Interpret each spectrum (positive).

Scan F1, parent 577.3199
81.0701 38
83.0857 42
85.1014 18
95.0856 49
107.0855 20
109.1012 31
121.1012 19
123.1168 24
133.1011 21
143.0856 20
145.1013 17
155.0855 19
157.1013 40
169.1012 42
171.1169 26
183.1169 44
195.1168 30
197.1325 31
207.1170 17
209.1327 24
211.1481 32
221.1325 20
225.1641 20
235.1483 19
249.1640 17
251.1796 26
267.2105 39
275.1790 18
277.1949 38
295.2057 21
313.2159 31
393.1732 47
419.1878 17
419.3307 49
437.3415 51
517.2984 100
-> Losses from the precursor: C2H4O2 to 517.2984. Low-mass fragments fit 169.1012 C13H13+, 157.1013 C12H13+, 95.0856 C7H11+, 83.0857 C6H11+, 81.0701 C6H9+. Tentative formulas, best first: C32H51O5P2+ 0.33. Retention time: 1099 s.

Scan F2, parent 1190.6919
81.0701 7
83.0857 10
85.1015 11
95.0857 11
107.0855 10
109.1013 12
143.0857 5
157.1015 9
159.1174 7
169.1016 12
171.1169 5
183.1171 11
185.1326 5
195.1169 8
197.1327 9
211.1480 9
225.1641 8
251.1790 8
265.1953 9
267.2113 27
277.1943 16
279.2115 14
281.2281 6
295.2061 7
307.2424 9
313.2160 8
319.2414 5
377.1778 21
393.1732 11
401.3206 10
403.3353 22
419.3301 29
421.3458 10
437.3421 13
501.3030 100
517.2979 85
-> Low-mass fragments fit 169.1016 C13H13+, 109.1013 C8H13+, 95.0857 C7H11+, 85.1015 C6H13+, 83.0857 C6H11+. Retention time: 1099 s.

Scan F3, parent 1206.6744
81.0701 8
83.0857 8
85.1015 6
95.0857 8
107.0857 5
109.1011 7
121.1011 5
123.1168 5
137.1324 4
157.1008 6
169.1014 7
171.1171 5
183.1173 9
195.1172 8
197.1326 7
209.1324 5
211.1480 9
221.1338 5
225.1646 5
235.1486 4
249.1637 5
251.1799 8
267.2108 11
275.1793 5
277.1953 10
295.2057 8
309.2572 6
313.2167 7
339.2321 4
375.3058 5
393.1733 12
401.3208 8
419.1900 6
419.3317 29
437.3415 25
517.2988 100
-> Ion formula probably C64H104NO16S2+. Another ion of the same compound would help confirm this. Retention time: 1099 s.

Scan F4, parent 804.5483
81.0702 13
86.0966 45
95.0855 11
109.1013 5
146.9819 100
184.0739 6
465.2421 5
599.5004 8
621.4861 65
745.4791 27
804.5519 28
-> A weak lead: PC 36:4, C44H80NO8P, [M+Na]+. Retention time: 1099 s.

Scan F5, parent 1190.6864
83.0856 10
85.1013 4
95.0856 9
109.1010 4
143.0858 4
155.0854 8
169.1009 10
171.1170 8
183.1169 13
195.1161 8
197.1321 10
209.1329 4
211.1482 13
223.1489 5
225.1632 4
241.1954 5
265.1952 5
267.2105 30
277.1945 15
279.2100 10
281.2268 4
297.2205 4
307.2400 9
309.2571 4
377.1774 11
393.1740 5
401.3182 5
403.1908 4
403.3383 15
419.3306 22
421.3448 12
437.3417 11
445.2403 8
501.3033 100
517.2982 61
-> Low-mass fragments fit 171.1170 C13H15+, 169.1009 C13H13+, 155.0854 C12H11+, 95.0856 C7H11+, 83.0856 C6H11+. Retention time: 1101 s.

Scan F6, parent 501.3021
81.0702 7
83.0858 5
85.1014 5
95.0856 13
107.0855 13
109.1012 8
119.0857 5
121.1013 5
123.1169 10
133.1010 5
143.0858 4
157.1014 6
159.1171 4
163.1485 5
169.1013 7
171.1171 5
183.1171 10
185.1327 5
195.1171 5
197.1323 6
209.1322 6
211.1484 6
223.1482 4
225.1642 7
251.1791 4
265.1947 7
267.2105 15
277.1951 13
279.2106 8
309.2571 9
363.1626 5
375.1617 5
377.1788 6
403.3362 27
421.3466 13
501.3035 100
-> Losses from the precursor: SO3 to 421.3466. Low-mass fragments fit 123.1169 C9H15+, 109.1012 C8H13+, 107.0855 C8H11+, 95.0856 C7H11+, 81.0702 C6H9+. Retention time: 1101 s.

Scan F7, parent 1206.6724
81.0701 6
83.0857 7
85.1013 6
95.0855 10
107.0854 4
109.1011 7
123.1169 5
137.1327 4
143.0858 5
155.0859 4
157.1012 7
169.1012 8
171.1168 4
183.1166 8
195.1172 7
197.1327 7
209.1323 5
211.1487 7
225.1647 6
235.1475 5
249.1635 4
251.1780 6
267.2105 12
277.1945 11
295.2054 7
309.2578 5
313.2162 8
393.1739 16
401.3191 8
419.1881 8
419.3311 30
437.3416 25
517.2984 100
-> Low-mass fragments fit 169.1012 C13H13+, 157.1012 C12H13+, 109.1011 C8H13+, 95.0855 C7H11+, 83.0857 C6H11+. Retention time: 1102 s.

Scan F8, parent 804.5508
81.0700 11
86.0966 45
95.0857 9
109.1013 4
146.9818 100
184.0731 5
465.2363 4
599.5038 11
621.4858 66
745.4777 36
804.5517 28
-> Losses from the precursor: C3H9N to 745.4777. A weak lead: PC 36:4, C44H80NO8P, [M+Na]+. Retention time: 1102 s.

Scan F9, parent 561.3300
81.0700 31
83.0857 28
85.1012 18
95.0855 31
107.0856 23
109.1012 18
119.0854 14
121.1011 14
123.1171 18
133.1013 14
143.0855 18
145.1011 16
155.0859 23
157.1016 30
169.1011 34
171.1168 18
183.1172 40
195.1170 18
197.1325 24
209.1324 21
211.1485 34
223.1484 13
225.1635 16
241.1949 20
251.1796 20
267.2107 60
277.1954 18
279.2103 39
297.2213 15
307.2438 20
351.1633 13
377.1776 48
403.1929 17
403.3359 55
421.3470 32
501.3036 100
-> Low-mass fragments fit 169.1011 C13H13+, 157.1016 C12H13+, 95.0855 C7H11+, 83.0857 C6H11+, 81.0700 C6H9+. Retention time: 1103 s.

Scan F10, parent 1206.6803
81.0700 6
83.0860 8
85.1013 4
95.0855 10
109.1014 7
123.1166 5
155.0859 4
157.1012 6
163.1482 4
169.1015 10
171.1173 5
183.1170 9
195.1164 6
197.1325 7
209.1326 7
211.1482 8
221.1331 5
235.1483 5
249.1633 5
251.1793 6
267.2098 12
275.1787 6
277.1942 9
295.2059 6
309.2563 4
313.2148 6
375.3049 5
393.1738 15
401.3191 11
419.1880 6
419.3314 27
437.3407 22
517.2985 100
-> Low-mass fragments fit 169.1015 C13H13+, 109.1014 C8H13+, 95.0855 C7H11+, 83.0860 C6H11+, 81.0700 C6H9+. Retention time: 1104 s.

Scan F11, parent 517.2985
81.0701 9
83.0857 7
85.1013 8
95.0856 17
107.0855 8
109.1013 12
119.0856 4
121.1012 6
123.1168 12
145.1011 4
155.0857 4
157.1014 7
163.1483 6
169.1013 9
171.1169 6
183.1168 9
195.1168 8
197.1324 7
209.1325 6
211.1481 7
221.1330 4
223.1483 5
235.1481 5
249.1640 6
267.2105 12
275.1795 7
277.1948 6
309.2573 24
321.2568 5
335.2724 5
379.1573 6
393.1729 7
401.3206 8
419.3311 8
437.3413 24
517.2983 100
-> Losses from the precursor: SO3 to 437.3413. Low-mass fragments fit 169.1013 C13H13+, 123.1168 C9H15+, 109.1013 C8H13+, 95.0856 C7H11+, 81.0701 C6H9+. Tentative formulas, best first: C30H45O5S+ 0.80. Retention time: 1104 s.

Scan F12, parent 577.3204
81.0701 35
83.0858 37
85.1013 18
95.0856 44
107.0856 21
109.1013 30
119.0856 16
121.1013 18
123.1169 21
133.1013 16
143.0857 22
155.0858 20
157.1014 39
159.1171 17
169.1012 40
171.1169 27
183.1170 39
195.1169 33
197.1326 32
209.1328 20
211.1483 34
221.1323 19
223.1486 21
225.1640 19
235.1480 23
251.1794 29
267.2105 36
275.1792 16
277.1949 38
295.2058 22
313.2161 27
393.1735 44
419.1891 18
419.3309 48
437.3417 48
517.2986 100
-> Losses from the precursor: C2H4O2 to 517.2986. Low-mass fragments fit 169.1012 C13H13+, 157.1014 C12H13+, 95.0856 C7H11+, 83.0858 C6H11+, 81.0701 C6H9+. Tentative formulas, best first: C32H51O5P2+ 0.44. Retention time: 1105 s.

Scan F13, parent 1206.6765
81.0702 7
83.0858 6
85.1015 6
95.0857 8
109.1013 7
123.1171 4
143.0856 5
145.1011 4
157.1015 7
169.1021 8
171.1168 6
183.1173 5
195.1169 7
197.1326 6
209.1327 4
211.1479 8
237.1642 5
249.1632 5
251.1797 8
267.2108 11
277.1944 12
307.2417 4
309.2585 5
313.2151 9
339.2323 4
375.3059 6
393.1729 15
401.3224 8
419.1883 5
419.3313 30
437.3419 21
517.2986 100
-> Low-mass fragments fit 169.1021 C13H13+, 157.1015 C12H13+, 109.1013 C8H13+, 95.0857 C7H11+, 81.0702 C6H9+. Retention time: 1105 s.

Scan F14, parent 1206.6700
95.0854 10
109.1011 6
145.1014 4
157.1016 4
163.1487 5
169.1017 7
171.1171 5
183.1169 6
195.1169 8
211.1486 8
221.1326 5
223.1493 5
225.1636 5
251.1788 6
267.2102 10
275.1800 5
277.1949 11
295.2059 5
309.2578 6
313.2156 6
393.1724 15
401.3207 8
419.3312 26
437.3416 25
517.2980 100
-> Low-mass fragments fit 171.1171 C13H15+, 169.1017 C13H13+, 109.1011 C8H13+, 95.0854 C7H11+. Retention time: 1106 s.

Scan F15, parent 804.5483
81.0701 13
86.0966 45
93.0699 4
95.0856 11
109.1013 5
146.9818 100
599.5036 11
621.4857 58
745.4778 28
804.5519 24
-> A weak lead: PC 36:4, C44H80NO8P, [M+Na]+. Retention time: 1107 s.

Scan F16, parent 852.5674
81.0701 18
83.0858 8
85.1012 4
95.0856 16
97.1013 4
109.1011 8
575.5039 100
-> Low-mass fragments fit 109.1011 C8H13+, 95.0856 C7H11+, 83.0858 C6H11+, 81.0701 C6H9+. Retention time: 1108 s.

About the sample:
Source: Fusarium culmorum
MS platform: Q-Exactive
Preparation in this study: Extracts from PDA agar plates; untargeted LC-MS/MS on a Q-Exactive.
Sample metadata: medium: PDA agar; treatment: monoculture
Dataset: Fusarium - Serratia Interaction
